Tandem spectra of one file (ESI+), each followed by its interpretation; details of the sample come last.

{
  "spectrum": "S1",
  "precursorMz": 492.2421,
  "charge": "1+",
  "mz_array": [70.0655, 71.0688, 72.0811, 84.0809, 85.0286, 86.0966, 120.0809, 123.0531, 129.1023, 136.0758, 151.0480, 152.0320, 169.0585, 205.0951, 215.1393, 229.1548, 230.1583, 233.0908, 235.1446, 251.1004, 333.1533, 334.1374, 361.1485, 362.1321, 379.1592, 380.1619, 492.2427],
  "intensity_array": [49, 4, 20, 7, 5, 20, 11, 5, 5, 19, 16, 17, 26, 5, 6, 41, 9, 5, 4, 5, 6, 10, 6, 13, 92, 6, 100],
  "assignment": ["C4H8N+", "", "C4H10N+", "C5H10N+", "C4H5O2+", "C5H12N+", "C8H10N+", "", "C6H13N2O+", "C8H10NO+", "", "", "", "", "C10H19N2O3+", "C11H21N2O3+", "", "", "C13H19N2O2+", "", "", "C11H20N5O7+", "C17H21N4O5+", "", "C17H23N4O6+", "", "precursor"]
}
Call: Tentative composition C23H34N5O7+. This scan alone may not settle the call. Estimated probability 0.60. tR 180 s.

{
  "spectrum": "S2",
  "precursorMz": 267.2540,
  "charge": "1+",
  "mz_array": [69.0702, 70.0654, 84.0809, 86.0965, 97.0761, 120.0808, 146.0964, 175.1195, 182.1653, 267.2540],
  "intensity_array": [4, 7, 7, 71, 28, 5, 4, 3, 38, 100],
  "assignment": ["C5H9+", "C4H8N+", "C5H10N+", "C5H12N+", "C5H9N2+", "C8H10N+", "C10H12N+", "", "C10H20N3+ (C5H11N lost)", "precursor"]
}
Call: Likely formula C15H30N4 ([M+H]+, ion C15H31N4+). Estimated probability 0.74. tR 198 s.

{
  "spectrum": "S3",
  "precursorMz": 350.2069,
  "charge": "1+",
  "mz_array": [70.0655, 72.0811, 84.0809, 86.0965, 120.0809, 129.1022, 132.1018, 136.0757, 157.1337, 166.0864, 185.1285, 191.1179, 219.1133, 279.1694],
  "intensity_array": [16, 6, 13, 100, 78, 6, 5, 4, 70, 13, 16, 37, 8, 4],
  "assignment": ["C4H8N+", "C4H10N+", "C5H10N+", "C5H12N+", "C8H10N+", "C6H13N2O+", "C6H14NO2+", "C8H10NO+", "C8H17N2O+", "C9H12NO2+", "C9H17N2O2+", "C11H15N2O+", "C12H15N2O2+", "C15H23N2O3+ (C3H5NO lost)"]
}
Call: Tentatively Ala-Phe-Ile, CCC(C)C(NC(=O)C(Cc1ccccc1)NC(=O)C(C)N)C(=O)O or a related isomer (C18H27N3O4, [M+H]+). Estimated probability 0.51. tR 178 s.
Candidates for C18H27N3O4 [M+H]+, with the chance of each: Ala-Phe-Leu, CC(C)CC(NC(=O)C(Cc1ccccc1)NC(=O)C(C)N)C(=O)O (16%); Ala-Phe-Ile, CCC(C)C(NC(=O)C(Cc1ccccc1)NC(=O)C(C)N)C(=O)O (12%); something else (72%)

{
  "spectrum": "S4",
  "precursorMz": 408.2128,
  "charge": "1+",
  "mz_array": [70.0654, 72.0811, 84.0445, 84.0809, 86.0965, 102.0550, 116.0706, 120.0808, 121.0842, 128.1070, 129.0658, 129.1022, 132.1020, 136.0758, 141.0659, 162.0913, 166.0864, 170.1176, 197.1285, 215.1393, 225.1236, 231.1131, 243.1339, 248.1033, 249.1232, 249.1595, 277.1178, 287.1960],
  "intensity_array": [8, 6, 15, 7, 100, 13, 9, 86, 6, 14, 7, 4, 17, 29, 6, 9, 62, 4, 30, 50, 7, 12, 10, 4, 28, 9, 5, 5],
  "assignment": ["C4H8N+", "C4H10N+", "C4H6NO+", "C5H10N+", "C5H12N+", "C4H8NO2+", "C5H10NO2+", "C8H10N+", "", "C7H14NO+", "C5H9N2O2+", "C6H13N2O+", "C6H14NO2+", "C8H10NO+", "C6H9N2O2+", "C10H12NO+", "C9H12NO2+", "C9H16NO2+", "C10H17N2O2+", "C10H19N2O3+", "C11H17N2O3+", "C13H15N2O2+", "C11H19N2O4+", "C12H14N3O3+", "C13H17N2O3+", "C14H21N2O2+", "C14H17N2O4+", "C14H27N2O4+"]
}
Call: Tentatively Glu-Ile-Phe, CCC(C)C(NC(=O)C(N)CCC(=O)O)C(=O)NC(Cc1ccccc1)C(=O)O or a related isomer (C20H29N3O6, [M+H]+). Likely class: Polypeptides. Estimated probability 0.53. tR 182 s.
Candidates for C20H29N3O6 [M+H]+, with the chance of each: Glu-Leu-Phe, CC(C)CC(NC(=O)C(N)CCC(=O)O)C(=O)NC(Cc1ccccc1)C(=O)O (30%); Glu-Ile-Phe, CCC(C)C(NC(=O)C(N)CCC(=O)O)C(=O)NC(Cc1ccccc1)C(=O)O (28%); something else (42%)

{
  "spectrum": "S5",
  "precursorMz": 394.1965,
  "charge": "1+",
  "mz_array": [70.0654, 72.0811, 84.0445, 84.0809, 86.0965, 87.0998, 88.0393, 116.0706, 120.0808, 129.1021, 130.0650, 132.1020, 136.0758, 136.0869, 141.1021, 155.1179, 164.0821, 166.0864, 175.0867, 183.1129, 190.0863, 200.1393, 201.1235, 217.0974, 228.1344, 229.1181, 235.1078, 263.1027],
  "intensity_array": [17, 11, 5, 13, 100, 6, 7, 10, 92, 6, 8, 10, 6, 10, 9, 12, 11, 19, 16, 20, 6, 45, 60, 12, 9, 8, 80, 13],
  "assignment": ["C4H8N+", "C4H10N+", "C4H6NO+", "C5H10N+", "C5H12N+", "", "C3H6NO2+", "C5H10NO2+", "C8H10N+", "C6H13N2O+", "C9H8N+", "C6H14NO2+", "C8H10NO+", "C7H10N3+", "C7H13N2O+", "C8H15N2O+", "C8H10N3O+", "C9H12NO2+", "C10H11N2O+", "C9H15N2O2+", "C11H12NO2+", "C9H18N3O2+", "C9H17N2O3+", "C12H13N2O2+", "C10H18N3O3+", "C10H17N2O4+", "C12H15N2O3+", "C13H15N2O4+"]
}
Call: Likely formula C19H27N3O6 ([M+H]+, ion C19H28N3O6+). Likely class: Polypeptides. Estimated probability 0.99. tR 185 s.
Candidates for C19H27N3O6 [M+H]+, with the chance of each: Asp-Phe-Ile, CCC(C)C(NC(=O)C(Cc1ccccc1)NC(=O)C(N)CC(=O)O)C(=O)O (17%); Asp-Ile-Phe, CCC(C)C(NC(=O)C(N)CC(=O)O)C(=O)NC(Cc1ccccc1)C(=O)O (4%); something else (79%)

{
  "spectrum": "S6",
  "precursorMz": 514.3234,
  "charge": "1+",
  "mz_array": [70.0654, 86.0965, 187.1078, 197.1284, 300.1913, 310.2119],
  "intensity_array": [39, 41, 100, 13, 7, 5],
  "assignment": ["C4H8N+", "C5H12N+", "C8H15N2O3+", "C10H17N2O2+", "C14H26N3O4+", "C16H28N3O3+"]
}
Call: Tentative composition C24H44N5O7+. Estimated probability 0.67. tR 179 s.

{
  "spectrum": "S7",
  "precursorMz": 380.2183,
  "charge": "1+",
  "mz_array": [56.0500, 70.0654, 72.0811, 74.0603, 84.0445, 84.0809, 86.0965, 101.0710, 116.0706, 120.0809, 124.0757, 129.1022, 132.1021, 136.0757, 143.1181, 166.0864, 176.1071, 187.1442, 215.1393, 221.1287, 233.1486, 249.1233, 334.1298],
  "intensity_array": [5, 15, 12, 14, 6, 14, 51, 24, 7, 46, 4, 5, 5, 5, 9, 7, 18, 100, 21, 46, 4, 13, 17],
  "assignment": ["C3H6N+", "C4H8N+", "C4H10N+", "C3H8NO+", "C4H6NO+", "C5H10N+", "C5H12N+", "C4H9N2O+", "C5H10NO2+", "C8H10N+", "C7H10NO+", "C6H13N2O+", "C6H14NO2+", "C8H10NO+", "C7H15N2O+", "C9H12NO2+", "C11H14NO+", "C9H19N2O2+", "C10H19N2O3+", "C12H17N2O2+", "C10H21N2O4+", "C13H17N2O3+", ""]
}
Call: Likely formula C19H29N3O5 ([M+H]+, ion C19H30N3O5+). Likely class: Polypeptides. Estimated probability 0.98. tR 183 s.
Candidates for C19H29N3O5 [M+H]+, with the chance of each: Thr-Phe-Ile, CCC(C)C(NC(=O)C(Cc1ccccc1)NC(=O)C(N)C(C)O)C(=O)O (16%); Thr-Phe-Leu, CC(C)CC(NC(=O)C(Cc1ccccc1)NC(=O)C(N)C(C)O)C(=O)O (5%); something else (79%)

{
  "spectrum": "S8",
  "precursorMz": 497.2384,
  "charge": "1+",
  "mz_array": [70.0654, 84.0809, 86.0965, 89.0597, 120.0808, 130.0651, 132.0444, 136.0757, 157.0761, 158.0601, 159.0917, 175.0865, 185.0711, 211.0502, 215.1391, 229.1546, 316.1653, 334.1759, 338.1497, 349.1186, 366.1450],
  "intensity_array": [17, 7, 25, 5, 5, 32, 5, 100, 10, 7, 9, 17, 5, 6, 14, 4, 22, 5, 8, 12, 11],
  "assignment": ["C4H8N+", "C5H10N+", "C5H12N+", "", "C8H10N+", "C9H8N+", "C8H6NO+", "C8H10NO+", "C10H9N2+", "C10H8NO+", "C10H11N2+", "C10H11N2O+", "C11H9N2O+", "C12H7N2O2+", "C10H19N2O3+", "C11H21N2O3+", "C17H22N3O3+", "C17H24N3O4+", "C19H20N3O3+", "C20H17N2O4+", "C20H20N3O4+"]
}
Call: Tentative composition C26H33N4O6+. Estimated probability 0.58. tR 199 s.

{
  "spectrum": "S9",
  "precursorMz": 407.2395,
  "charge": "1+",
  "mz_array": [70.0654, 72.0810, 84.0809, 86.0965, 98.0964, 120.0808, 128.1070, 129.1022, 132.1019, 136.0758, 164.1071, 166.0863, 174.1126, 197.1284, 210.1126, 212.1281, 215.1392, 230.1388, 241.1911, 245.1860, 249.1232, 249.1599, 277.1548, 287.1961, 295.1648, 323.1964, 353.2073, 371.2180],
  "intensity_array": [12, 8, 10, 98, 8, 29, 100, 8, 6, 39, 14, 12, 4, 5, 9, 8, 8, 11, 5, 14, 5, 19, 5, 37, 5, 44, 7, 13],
  "assignment": ["C4H8N+", "C4H10N+", "C5H10N+", "C5H12N+", "C6H12N+", "C8H10N+", "C7H14NO+", "C6H13N2O+", "C6H14NO2+", "C8H10NO+", "C10H14NO+", "C9H12NO2+", "C8H16NO3+", "C10H17N2O2+", "C11H16NO3+", "C11H18NO3+", "C10H19N2O3+", "C11H20NO4+", "C13H25N2O2+", "C12H25N2O3+", "", "", "C15H21N2O3+", "C14H27N2O4+", "C15H23N2O4+", "C17H27N2O4+ (CH8O4 lost)", "C18H29N2O5+ (3 H2O lost)", "C18H31N2O6+ (2 H2O lost)"]
}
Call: Tentative composition C18H35N2O8+. Estimated probability 0.54. tR 185 s.

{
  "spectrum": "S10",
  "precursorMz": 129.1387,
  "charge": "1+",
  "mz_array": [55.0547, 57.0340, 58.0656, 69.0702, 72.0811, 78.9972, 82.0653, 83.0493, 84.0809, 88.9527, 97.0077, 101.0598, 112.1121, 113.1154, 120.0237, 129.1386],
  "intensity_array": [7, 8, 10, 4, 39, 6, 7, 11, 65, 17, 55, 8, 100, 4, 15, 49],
  "assignment": ["C4H7+ (C3H10N2 lost)", "", "C3H8N+ (C4H9N lost)", "C5H9+ (C2H8N2 lost)", "C4H10N+ (C3H7N lost)", "", "", "", "C5H10N+ (C2H7N lost)", "", "", "", "C7H14N+ (NH3 lost)", "", "", "precursor"]
}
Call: Likely formula C7H16N2 ([M+H]+, ion C7H17N2+). Estimated probability 0.85. tR 176 s.

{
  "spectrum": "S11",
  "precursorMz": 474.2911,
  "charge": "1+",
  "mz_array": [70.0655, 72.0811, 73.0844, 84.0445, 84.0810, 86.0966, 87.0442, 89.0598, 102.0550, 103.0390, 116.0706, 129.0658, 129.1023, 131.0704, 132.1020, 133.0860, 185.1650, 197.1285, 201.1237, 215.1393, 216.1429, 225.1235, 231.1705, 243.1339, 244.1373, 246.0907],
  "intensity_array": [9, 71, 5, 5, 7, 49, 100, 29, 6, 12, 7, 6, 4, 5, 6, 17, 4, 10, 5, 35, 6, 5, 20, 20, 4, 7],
  "assignment": ["", "", "", "", "", "", "C4H7O2+", "C4H9O2+", "", "C4H7O3+", "", "", "", "C6H11O3+", "", "", "", "", "", "", "", "", "", "", "", ""]
}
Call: Composition C20H44NO11+; not identified further. This scan alone may not settle the call. Estimated probability 0.94. tR 187 s.

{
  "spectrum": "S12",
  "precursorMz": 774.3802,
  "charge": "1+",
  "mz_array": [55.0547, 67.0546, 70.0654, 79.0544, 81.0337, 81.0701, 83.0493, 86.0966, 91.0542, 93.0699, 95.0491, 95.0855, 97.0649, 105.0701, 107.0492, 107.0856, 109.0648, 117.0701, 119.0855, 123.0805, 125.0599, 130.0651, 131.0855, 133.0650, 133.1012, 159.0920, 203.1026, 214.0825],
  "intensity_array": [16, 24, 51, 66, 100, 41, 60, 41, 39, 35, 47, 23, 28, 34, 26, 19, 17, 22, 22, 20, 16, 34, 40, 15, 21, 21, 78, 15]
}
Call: By mass alone: 159.0920 C10H11N2+, 131.0855 C10H11+, 130.0651 C9H8N+, 119.0855 C9H11+, 117.0701 C9H9+, 107.0856 C8H11+, 105.0701 C8H9+, 95.0855 C7H11+, 93.0699 C7H9+, 91.0542 C7H7+, 86.0966 C5H12N+, 81.0701 C6H9+, 79.0544 C6H7+, 70.0654 C4H8N+, 67.0546 C5H7+, 55.0547 C4H7+. Possible markers: 159.0920 (tryptophan immonium), 130.0651 (indole methylene), 91.0542 (benzyl or tropylium). No formula scored well. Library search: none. tR 185 s.

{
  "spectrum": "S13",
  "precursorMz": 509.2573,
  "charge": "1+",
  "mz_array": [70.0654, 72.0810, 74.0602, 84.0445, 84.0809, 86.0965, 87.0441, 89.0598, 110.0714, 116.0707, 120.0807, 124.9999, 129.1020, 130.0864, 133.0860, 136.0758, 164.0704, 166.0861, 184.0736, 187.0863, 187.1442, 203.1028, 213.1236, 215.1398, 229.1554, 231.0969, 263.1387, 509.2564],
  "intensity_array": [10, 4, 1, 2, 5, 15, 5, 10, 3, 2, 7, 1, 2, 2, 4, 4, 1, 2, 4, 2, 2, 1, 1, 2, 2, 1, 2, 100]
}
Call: By mass alone: 120.0807 C8H10N+, 116.0707 C5H10NO2+, 89.0598 C4H9O2+, 87.0441 C4H7O2+, 86.0965 C5H12N+, 84.0809 C5H10N+, 84.0445 C4H6NO+, 74.0602 C3H8NO+, 72.0810 C4H10N+, 70.0654 C4H8N+. Possible markers: 120.0807 (phenylalanine immonium), 89.0598 (polyethylene glycol unit), 84.0809 (lysine or pipecolate immonium). No formula scored well. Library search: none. tR 187 s.

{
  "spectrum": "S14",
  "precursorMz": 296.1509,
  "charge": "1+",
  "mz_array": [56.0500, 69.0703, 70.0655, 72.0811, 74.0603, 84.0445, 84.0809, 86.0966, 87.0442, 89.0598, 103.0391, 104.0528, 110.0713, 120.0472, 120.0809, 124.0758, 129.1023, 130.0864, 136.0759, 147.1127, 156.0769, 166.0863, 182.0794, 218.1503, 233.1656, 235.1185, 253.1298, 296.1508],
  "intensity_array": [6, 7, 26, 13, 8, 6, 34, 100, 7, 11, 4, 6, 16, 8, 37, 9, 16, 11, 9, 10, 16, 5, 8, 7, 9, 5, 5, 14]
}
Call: By mass alone: 136.0759 C8H10NO+, 120.0809 C8H10N+, 89.0598 C4H9O2+, 87.0442 C4H7O2+, 86.0966 C5H12N+, 84.0809 C5H10N+, 84.0445 C4H6NO+, 74.0603 C3H8NO+, 72.0811 C4H10N+, 70.0655 C4H8N+, 69.0703 C5H9+, 56.0500 C3H6N+. Possible markers: 120.0809 (phenylalanine immonium), 86.0966 (leucine or isoleucine immonium), 84.0809 (lysine or pipecolate immonium). No formula scored well. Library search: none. tR 180 s.

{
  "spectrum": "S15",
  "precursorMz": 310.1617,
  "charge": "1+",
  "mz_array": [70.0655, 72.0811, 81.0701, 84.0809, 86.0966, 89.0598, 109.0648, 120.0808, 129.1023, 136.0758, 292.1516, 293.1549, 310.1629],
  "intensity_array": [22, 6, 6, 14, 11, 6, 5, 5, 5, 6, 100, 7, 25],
  "assignment": ["C4H8N+", "C4H10N+", "C6H9+", "C5H10N+", "C5H12N+", "C4H9O2+", "C7H9O+", "C8H10N+", "", "C8H10NO+", "C14H23NNaO4+ (H2O lost)", "", "precursor"]
}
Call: Likely formula C14H25NO5 ([M+Na]+, ion C14H25NNaO5+). Another ion of the same compound would help confirm this. Estimated probability 0.83. tR 187 s.

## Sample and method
Source: Homo sapiens
Acquired on: Q Exactive
Study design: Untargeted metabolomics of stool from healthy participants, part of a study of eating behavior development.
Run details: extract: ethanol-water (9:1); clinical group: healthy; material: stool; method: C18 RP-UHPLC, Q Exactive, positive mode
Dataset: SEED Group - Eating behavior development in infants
